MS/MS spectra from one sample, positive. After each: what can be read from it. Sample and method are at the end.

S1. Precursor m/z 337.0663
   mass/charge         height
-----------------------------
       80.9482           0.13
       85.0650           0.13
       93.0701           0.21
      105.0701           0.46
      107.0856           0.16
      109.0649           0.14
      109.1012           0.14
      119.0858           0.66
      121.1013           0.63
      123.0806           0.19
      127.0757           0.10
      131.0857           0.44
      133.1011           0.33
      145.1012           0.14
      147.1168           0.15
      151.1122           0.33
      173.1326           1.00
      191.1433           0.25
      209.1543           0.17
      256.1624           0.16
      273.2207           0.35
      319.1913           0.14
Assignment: By mass alone: 133.1011 C10H13+, 131.0857 C10H11+, 127.0757 C7H11O2+, 123.0806 C8H11O+, 121.1013 C9H13+, 119.0858 C9H11+, 109.1012 C8H13+, 109.0649 C7H9O+, 107.0856 C8H11+, 105.0701 C8H9+, 93.0701 C7H9+, 85.0650 C5H9O+. It comes off at 8.9 min.

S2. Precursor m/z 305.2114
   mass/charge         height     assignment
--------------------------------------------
       81.0701           0.04        C6H9+
       83.0858           0.06       C6H11+
       97.1013           0.23       C7H13+
       99.0441           0.05      C5H7O2+
      103.0757           0.07     C5H11O2+
      107.0855           0.10       C8H11+
      109.1013           0.05       C8H13+
      119.0858           0.04       C9H11+
      125.0963           0.22      C8H13O+
      135.0805           0.06      C9H11O+
      143.0857           0.05      C11H11+
      153.0912           0.05     C9H13O2+
      197.1174           0.09    C11H17O3+
      203.1278           0.05
      227.1792           0.06 C17H23+ loss of C2H6O3
      229.1436           1.00
      245.1905           0.14 C17H25O+ loss of C2H4O2
      269.1908           0.08 C19H25O+ loss of 2 H2O
      273.1705           0.04
      287.1656           0.05
      287.2005           0.41 C19H27O2+ loss of H2O
      305.2114           0.11 C19H29O3+ precursor
Assignment: Ion formula C19H29O3+; adduct and structure open. It comes off at 9.1 min.

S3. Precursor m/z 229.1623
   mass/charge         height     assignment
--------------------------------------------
       79.0545           0.05        C6H7+
       81.0701           0.09        C6H9+
       83.0858           0.17       C6H11+
       93.0701           0.04        C7H9+
       95.0857           0.08       C7H11+
       97.1013           0.46       C7H13+
       99.0441           0.04
      107.0857           0.12       C8H11+
      109.1012           0.13       C8H13+
      123.1169           0.07       C9H15+
      125.0962           0.38      C8H13O+
      135.0806           0.06
      137.0961           0.04 C9H13O+ loss of C4H12S
      153.0912           0.06
      165.0913           0.03
      173.0966           0.04
      179.1796           0.04 C13H23+ loss of H2OS
      187.1120           0.08
      197.1171           0.05
      203.1278           0.03
      211.1109           0.12
      229.1629           1.00 C13H25OS+ precursor
Assignment: Tentative composition C13H25OS+. This spectrum alone may not be enough to confirm it. It comes off at 9.1 min.

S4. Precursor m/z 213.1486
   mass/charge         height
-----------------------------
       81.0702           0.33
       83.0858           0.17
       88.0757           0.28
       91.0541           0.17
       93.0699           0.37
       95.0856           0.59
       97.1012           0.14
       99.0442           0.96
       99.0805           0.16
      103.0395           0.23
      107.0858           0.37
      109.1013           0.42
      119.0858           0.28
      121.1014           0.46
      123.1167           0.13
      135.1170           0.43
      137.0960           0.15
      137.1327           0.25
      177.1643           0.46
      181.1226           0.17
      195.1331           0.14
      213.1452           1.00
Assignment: Neutral losses: CH4O to 181.1226. By mass alone: 137.1327 C10H17+, 137.0960 C9H13O+, 135.1170 C10H15+, 123.1167 C9H15+, 121.1014 C9H13+, 109.1013 C8H13+, 107.0858 C8H11+, 103.0395 C4H7O3+, 99.0805 C6H11O+, 99.0442 C5H7O2+, 97.1012 C7H13+, 95.0856 C7H11+, 93.0699 C7H9+, 83.0858 C6H11+, 81.0702 C6H9+. It comes off at 9.4 min.

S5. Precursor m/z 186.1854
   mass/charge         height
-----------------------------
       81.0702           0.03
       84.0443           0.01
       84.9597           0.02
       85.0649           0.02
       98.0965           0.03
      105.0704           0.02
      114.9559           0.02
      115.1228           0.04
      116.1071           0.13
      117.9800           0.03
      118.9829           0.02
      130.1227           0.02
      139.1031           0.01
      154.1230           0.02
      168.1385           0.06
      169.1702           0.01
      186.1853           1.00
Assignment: Likely formula C11H23NO ([M+H]+, ion C11H24NO+). It comes off at 9.7 min.

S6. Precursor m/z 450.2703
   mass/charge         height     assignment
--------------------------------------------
       81.0702           0.19        C6H9+
       83.0495           0.18       C5H7O+
       93.0699           0.22        C7H9+
       95.0855           0.38       C7H11+
       97.1013           0.19       C7H13+
      101.0601           0.17      C5H9O2+
      107.0858           0.27       C8H11+
      109.0650           0.18       C7H9O+
      109.1014           0.22       C8H13+
      111.0442           0.36      C6H7O2+
      125.0966           0.27      C8H13O+
      135.0805           0.19      C9H11O+
      143.0710           0.17     C7H11O3+
      149.0603           0.47      C9H9O2+
      149.0972           0.18     C10H13O+
      153.0911           0.21     C9H13O2+
      155.0704           0.18     C8H11O3+
      159.1178           0.23      C12H15+
      167.1071           0.19    C10H15O2+
      187.0969           0.38     C9H15O4+
      199.1337           0.22    C11H19O3+
      229.1438           1.00    C12H21O4+
Assignment: Tentative composition C21H40NO9+. Another ion of the same compound would help confirm this. It comes off at 10.0 min.

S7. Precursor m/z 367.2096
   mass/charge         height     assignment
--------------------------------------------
       81.0702           0.03        C6H9+
       83.0857           0.03       C6H11+
       85.0649           0.03       C5H9O+
       91.0541           0.02        C7H7+
       93.0700           0.03        C7H9+
       95.0854           0.04       C7H11+
       98.0964           0.06
      107.0856           0.04       C8H11+
      109.1012           0.04       C8H13+
      114.0911           0.04
      119.0856           0.03       C9H11+
      121.1012           0.03       C9H13+
      123.0807           0.03      C8H11O+
      123.1167           0.03       C9H15+
      126.0917           0.12
      133.1012           0.03      C10H13+
      145.1010           0.03      C11H13+
      266.1395           0.03
      267.1589           0.03    C15H23O4+
      335.0490           0.10
      349.2570           0.03
      367.2094           1.00 C18H32NaO6+ precursor
Assignment: Likely formula C18H32O6 ([M+Na]+, ion C18H32NaO6+). Another ion of the same compound would help confirm this. It comes off at 10.1 min.

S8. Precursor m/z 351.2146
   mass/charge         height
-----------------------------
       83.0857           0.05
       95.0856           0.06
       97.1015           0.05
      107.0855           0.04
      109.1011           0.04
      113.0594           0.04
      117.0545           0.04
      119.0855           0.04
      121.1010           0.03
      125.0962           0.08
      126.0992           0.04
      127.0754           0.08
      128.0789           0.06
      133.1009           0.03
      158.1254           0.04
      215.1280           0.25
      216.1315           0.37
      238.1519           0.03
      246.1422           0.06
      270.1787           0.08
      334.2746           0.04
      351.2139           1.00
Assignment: Tentative composition C18H32NaO5+. Another ion of the same compound would help confirm this. It comes off at 10.1 min.

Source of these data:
Source given for the study: environmental samples
Mass spectrometer: Q Exactive
Study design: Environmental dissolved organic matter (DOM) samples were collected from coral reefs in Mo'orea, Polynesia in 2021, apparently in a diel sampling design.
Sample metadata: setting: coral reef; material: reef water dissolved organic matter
Project: Moorea2021 Diel PearlJam Recharge
